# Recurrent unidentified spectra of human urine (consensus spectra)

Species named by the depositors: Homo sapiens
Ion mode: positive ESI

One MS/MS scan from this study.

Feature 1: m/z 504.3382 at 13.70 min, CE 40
high (>40%): 89.060 [C4H9O2+], 114.066, 133.086 [C6H13O3+], 328.152
low (<10%): 52.970, 87.044 [C4H7O2+], 161.959, 177.113 [C8H17O4+], 332.400, 398.891
What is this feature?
Tentative composition C22H50NO11+. The call may need more than this one scan.
